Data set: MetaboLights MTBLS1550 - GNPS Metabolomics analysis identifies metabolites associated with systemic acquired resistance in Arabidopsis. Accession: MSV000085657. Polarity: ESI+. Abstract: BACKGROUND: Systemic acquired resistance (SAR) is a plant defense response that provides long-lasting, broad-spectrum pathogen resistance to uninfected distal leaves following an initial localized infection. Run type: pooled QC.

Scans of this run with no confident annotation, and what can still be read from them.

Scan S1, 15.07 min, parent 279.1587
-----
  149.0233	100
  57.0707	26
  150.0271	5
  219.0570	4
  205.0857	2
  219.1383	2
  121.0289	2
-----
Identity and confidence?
C16H23O4+; most likely C16H22O4 as [M+H]+. No structure assigned. Class: Benzene and substituted derivatives.
Chance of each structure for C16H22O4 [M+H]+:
- Dibutyl phthalate, CCCCOC(=O)c1ccccc1C(=O)OCCCC 0.30
- Diisobutyl phthalate, CC(C)COC(=O)c1ccccc1C(=O)OCC(C)C 0.11
- other 0.59
Annotated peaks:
- 57.0707 C4H9+
- 149.0233 C8H5O3+ (loss of C8H18O)

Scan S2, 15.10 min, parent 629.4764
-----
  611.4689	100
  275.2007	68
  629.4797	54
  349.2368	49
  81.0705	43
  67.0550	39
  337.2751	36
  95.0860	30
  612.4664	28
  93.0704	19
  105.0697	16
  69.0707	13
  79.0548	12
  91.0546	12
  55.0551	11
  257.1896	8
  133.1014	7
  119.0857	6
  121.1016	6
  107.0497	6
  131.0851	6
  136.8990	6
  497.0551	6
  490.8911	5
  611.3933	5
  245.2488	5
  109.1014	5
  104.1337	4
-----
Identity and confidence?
Best ion formula, uncertain: C39H65O6+.
Annotated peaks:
- 55.0551 C4H7+
- 67.0550 C5H7+
- 69.0707 C5H9+
- 79.0548 C6H7+
- 81.0705 C6H9+
- 91.0546 C7H7+
- 93.0704 C7H9+
- 95.0860 C7H11+
- 105.0697 C8H9+
- 107.0497 C7H7O+
- 109.1014 C8H13+
- 119.0857 C9H11+
- 121.1016 C9H13+
- 131.0851 C10H11+
- 133.1014 C10H13+
- 245.2488 C15H33O2+
- 257.1896 C18H25O+
- 275.2007 C18H27O2+
- 337.2751 C21H37O3+
- 611.4689 C39H63O5+ (loss of H2O)
- 629.4797 C39H65O6+ (precursor)

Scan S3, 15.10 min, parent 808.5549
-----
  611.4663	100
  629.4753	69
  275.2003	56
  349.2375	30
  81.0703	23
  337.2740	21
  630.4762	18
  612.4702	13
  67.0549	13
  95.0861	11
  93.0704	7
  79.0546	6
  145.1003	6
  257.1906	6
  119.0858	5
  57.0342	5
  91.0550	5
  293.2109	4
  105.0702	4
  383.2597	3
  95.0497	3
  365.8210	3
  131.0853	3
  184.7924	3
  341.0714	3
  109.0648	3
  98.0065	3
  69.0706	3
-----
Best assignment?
Low-mass fragments fit 119.0858 C9H11+, 95.0861 C7H11+, 93.0704 C7H9+, 81.0703 C6H9+, 79.0546 C6H7+.

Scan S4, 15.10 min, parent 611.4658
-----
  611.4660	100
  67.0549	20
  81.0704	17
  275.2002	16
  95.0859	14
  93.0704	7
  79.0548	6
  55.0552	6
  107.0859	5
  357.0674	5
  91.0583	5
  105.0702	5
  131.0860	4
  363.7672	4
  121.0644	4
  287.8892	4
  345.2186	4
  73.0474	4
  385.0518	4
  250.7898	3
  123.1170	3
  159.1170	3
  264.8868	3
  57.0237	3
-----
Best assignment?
Best ion formula, uncertain: C39H63O5+.
Annotated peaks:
- 55.0552 C4H7+
- 67.0549 C5H7+
- 79.0548 C6H7+
- 81.0704 C6H9+
- 93.0704 C7H9+
- 95.0859 C7H11+
- 105.0702 C8H9+
- 107.0859 C8H11+
- 121.0644 C8H9O+
- 123.1170 C9H15+
- 131.0860 C10H11+
- 159.1170 C12H15+
- 275.2002 C18H27O2+
- 611.4660 C39H63O5+ (precursor)

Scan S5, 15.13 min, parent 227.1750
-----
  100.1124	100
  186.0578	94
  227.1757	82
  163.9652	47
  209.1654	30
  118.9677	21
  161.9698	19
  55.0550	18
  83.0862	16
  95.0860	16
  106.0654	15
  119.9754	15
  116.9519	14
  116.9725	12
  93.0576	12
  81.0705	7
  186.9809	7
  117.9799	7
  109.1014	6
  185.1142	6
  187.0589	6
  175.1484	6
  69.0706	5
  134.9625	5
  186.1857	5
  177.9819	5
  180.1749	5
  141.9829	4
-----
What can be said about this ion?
Best ion formula, uncertain: C12H23N2O2+.

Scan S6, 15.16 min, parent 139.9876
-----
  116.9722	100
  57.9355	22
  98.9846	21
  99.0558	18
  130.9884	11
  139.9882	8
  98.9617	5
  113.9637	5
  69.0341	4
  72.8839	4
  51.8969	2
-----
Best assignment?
Likely inorganic or metal-containing ion. A better scan would help confirm this.

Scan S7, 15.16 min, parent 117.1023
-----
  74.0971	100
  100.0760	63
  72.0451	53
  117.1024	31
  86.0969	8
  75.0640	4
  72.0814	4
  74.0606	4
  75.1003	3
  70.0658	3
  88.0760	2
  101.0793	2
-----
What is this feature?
Likely 1,1-diethylurea, CCN(CC)C(N)=O (C5H12N2O, [M+H]+).
Chance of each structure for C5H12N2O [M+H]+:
- 1,1-diethylurea, CCN(CC)C(N)=O 0.74
- other 0.26
Annotated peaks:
- 72.0451 C3H6NO+ (loss of C2H7N)
- 72.0814 C4H10N+ (loss of CH3NO)
- 74.0971 C4H12N+ (loss of HNCO)
- 100.0760 C5H10NO+ (loss of NH3)
- 117.1024 C5H13N2O+ (precursor)

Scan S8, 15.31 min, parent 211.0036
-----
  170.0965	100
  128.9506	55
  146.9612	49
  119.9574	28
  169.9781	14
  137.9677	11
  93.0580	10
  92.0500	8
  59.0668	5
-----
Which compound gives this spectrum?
Likely inorganic or metal-containing ion.

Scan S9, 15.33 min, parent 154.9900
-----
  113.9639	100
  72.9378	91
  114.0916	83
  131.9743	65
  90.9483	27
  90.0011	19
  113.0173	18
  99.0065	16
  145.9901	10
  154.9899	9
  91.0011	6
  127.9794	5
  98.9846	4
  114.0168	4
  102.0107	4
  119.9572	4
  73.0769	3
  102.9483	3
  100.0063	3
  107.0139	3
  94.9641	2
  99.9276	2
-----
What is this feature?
Reads as iron adduct ion (FeC4H7N2O+).

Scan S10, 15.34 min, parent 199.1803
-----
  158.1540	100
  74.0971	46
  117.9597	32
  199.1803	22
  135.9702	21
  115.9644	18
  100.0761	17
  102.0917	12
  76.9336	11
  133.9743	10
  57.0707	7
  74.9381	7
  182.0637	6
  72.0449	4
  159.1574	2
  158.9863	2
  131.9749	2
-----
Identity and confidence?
Best ion formula, uncertain: C11H23N2O+. A better scan would help confirm this.
Annotated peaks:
- 57.0707 C4H9+ (loss of C7H14N2O)
- 74.0971 C4H12N+ (loss of C7H11NO)
- 100.0761 C5H10NO+ (loss of C6H13N)
- 102.0917 C5H12NO+ (loss of C6H11N)
- 158.1540 C9H20NO+ (loss of C2H3N)
- 199.1803 C11H23N2O+ (precursor)

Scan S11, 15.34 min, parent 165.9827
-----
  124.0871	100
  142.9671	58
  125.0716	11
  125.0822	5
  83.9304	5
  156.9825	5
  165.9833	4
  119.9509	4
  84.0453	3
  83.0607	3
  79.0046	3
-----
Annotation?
No confident match or formula.

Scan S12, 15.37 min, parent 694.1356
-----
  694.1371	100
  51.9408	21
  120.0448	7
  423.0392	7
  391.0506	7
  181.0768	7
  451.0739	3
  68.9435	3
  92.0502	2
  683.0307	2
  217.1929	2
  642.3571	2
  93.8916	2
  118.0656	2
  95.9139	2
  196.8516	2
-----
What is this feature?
Low-mass fragments fit 118.0656 C8H8N+, 92.0502 C6H6N+.

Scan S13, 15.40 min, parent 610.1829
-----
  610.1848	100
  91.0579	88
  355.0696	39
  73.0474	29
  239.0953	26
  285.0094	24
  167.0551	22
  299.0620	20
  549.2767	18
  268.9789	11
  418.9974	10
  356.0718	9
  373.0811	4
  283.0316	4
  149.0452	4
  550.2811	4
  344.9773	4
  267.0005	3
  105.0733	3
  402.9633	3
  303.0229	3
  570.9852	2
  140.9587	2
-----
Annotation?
Likely siloxane background ion.

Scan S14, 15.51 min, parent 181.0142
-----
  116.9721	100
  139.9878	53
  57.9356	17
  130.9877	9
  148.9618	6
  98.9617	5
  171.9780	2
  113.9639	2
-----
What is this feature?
Likely inorganic or metal-containing ion.

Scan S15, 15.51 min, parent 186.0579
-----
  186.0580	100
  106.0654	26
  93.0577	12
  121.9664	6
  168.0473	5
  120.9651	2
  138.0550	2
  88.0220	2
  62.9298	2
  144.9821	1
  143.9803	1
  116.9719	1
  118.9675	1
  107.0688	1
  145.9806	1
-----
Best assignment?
Best ion formula, uncertain: C8H12NO2S+.
Annotated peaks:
- 88.0220 C3H6NS+ (loss of C5H6O2)
- 93.0577 C6H7N+•
- 106.0654 C7H8N+ (loss of CH4O2S)
- 138.0550 C7H8NO2+ (loss of CH4S)
- 168.0473 C8H10NOS+ (loss of H2O)
- 186.0580 C8H12NO2S+ (precursor)

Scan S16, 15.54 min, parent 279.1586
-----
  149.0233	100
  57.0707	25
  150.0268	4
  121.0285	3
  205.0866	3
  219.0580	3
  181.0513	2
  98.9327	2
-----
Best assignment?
C16H23O4+; most likely C16H22O4 as [M+H]+. No structure assigned.
Chance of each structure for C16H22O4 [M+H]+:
- Dibutyl phthalate, CCCCOC(=O)c1ccccc1C(=O)OCCCC 0.30
- Diisobutyl phthalate, CC(C)COC(=O)c1ccccc1C(=O)OCC(C)C 0.11
- other 0.59
Annotated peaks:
- 57.0707 C4H9+
- 149.0233 C8H5O3+ (loss of C8H18O)

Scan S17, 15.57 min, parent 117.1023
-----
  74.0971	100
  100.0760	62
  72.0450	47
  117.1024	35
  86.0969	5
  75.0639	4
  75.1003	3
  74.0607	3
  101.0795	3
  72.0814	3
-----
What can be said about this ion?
Likely 1,1-diethylurea, CCN(CC)C(N)=O (C5H12N2O, [M+H]+). Class: Organic carbonic acids and derivatives.
Chance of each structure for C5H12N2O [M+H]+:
- 1,1-diethylurea, CCN(CC)C(N)=O 0.75
- other 0.25
Annotated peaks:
- 72.0450 C3H6NO+ (loss of C2H7N)
- 74.0971 C4H12N+ (loss of HNCO)
- 100.0760 C5H10NO+ (loss of NH3)
- 117.1024 C5H13N2O+ (precursor)

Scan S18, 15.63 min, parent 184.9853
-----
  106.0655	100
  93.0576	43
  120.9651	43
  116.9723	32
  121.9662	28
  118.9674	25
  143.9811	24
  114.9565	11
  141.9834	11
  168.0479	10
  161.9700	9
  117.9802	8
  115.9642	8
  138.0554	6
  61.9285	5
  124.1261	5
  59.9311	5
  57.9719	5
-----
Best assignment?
Likely inorganic or metal-containing ion.

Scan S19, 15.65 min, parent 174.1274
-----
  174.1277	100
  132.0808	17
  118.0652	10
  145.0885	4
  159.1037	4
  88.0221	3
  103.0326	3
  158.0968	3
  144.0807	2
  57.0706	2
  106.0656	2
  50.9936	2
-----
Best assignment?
Tentatively 2,2,4-Trimethyl-1,2-dihydroquinoline, CC1=CC(C)(C)Nc2ccccc21 (C12H15N, [M+H]+). Class: Quinolines and derivatives.
Chance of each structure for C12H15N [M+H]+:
- 2,2,4-Trimethyl-1,2-dihydroquinoline, CC1=CC(C)(C)Nc2ccccc21 0.58
- other 0.42
Annotated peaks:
- 57.0706 C4H9+ (loss of C8H7N)
- 106.0656 C7H8N+ (loss of C5H8)
- 118.0652 C8H8N+ (loss of C4H8)
- 132.0808 C9H10N+ (loss of C3H6)
- 144.0807 C10H10N+ (loss of C2H6)
- 145.0885 C10H11N+•
- 158.0968 C11H12N+ (loss of CH4)
- 159.1037 C11H13N+•
- 174.1277 C12H16N+ (precursor)
